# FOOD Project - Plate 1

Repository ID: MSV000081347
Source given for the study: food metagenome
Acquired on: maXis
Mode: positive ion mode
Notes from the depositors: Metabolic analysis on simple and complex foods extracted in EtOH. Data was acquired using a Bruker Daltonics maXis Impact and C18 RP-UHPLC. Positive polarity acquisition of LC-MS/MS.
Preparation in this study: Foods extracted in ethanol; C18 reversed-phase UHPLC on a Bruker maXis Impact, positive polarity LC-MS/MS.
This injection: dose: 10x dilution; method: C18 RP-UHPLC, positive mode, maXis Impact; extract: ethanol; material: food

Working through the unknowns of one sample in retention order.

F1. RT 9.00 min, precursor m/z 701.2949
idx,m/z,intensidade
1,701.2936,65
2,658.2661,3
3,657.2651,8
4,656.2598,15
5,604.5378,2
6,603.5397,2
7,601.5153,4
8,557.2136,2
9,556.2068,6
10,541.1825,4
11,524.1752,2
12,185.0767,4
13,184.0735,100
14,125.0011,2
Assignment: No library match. Ranked ion formulas (unconfirmed): C42H39F2N4O4+ 0.44.

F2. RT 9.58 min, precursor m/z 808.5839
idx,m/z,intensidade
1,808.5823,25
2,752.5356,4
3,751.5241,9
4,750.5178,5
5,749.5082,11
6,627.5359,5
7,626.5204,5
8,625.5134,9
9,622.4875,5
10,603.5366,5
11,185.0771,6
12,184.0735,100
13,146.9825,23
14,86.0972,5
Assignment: A weak lead: PC 38:5, C46H82NO8P, [M+H]+. This ion alone may not settle the call.
Peak formulas, by exact mass: 86.0972 C5H12N+; 184.0735 C5H15NO4P+; 603.5366 C39H71O4+; 627.5359 C41H71O4+ loss of C5H12NO4P; 808.5823 C46H83NO8P+ precursor

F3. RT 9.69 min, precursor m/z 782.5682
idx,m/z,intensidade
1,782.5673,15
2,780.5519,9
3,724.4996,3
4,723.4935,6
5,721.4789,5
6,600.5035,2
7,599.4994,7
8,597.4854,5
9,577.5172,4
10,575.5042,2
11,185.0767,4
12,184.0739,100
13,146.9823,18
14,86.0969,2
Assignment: Tentative composition C44H81NO8P+.
Peak formulas, by exact mass: 184.0739 C5H15NO4P+; 597.4854 C32H70O7P+ loss of C12H11NO; 723.4935 C41H72O8P+ loss of C3H9N; 782.5673 C44H81NO8P+ precursor

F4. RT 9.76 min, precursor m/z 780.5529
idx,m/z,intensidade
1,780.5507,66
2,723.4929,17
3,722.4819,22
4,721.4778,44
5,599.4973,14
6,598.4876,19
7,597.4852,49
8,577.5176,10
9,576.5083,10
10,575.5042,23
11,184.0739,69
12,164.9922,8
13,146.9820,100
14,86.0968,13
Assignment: Ion C42H80NNaO8P+, likely [M+Na]+ of C42H80NO8P; structure open. Class: Glycerophospholipids.
Peak formulas, by exact mass: 86.0968 C5H12N+; 146.9820 C2H5NaO4P+; 164.9922 C2H7NaO5P+; 721.4778 C39H71NaO8P+ loss of C3H9N; 723.4929 C39H73NaO8P+ loss of C3H7N; 780.5507 C42H80NNaO8P+ precursor

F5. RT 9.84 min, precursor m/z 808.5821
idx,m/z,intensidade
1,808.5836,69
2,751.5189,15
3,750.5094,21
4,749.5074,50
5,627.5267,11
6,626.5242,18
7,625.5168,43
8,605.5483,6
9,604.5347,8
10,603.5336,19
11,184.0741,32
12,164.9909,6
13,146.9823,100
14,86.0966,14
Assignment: Ion formula C44H84NNaO8P+; adduct and structure open. Class: Glycerophospholipids.
Peak formulas, by exact mass: 86.0966 C5H12N+; 146.9823 C2H5NaO4P+; 626.5242 C35H74NNaO4P+ loss of C9H10O4; 749.5074 C41H75NaO8P+ loss of C3H9N; 808.5836 C44H84NNaO8P+ precursor

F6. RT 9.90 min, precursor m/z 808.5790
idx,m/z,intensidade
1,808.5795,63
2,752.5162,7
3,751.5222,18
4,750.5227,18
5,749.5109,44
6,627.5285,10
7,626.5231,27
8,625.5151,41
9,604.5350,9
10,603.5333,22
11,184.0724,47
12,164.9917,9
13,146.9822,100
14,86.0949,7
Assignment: Ion formula C44H84NNaO8P+; adduct and structure open. Class: Glycerophospholipids.
Peak formulas, by exact mass: 146.9822 C2H5NaO4P+; 164.9917 C2H7NaO5P+; 184.0724 C9H12O4+•; 626.5231 C35H74NNaO4P+ loss of C9H10O4; 749.5109 C41H75NaO8P+ loss of C3H9N; 808.5795 C44H84NNaO8P+ precursor

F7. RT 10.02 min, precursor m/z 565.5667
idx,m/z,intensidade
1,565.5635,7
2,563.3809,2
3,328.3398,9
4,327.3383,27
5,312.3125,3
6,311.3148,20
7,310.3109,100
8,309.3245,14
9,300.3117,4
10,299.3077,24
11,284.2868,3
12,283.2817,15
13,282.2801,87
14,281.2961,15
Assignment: [M+H]+ of C36H72N2O2; probably N-[2-(hexadecanoylamino)ethyl]octadecanamide, CCCCCCCCCCCCCCCCCC(=O)NCCNC(=O)CCCCCCCCCCCCCCC or a near isomer. Class: Fatty Acyls.
Chance of each structure for C36H72N2O2 [M+H]+: N-[2-(hexadecanoylamino)ethyl]octadecanamide, CCCCCCCCCCCCCCCCCC(=O)NCCNC(=O)CCCCCCCCCCCCCCC 0.73; something else 0.27
Peak formulas, by exact mass: 281.2961 C18H37N2+; 282.2801 C18H36NO+; 310.3109 C20H40NO+; 327.3383 C20H43N2O+; 565.5635 C36H73N2O2+ precursor

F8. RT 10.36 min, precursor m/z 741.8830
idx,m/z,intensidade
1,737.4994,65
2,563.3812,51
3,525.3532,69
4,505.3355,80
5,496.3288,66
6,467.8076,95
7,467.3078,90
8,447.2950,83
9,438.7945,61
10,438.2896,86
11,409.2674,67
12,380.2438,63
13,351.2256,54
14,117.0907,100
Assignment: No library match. No confident formula.

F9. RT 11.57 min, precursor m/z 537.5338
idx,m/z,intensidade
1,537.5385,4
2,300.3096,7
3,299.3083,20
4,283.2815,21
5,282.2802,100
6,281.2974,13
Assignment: [M+H]+ of C34H68N2O2; a weak lead is N-[2-(hexadecanoylamino)ethyl]hexadecanamide, CCCCCCCCCCCCCCCC(=O)NCCNC(=O)CCCCCCCCCCCCCCC or something close to it. A better scan would help confirm this.
Chance of each structure for C34H68N2O2 [M+H]+: N-[2-(hexadecanoylamino)ethyl]hexadecanamide, CCCCCCCCCCCCCCCC(=O)NCCNC(=O)CCCCCCCCCCCCCCC 0.57; something else 0.43
Peak formulas, by exact mass: 282.2802 C18H36NO+; 537.5385 C34H69N2O2+ precursor

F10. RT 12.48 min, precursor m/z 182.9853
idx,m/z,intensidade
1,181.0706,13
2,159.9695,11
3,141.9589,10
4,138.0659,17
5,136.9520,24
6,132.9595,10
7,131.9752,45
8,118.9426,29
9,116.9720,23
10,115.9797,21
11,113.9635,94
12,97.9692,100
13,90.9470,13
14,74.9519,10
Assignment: Likely inorganic or metal-containing ion.
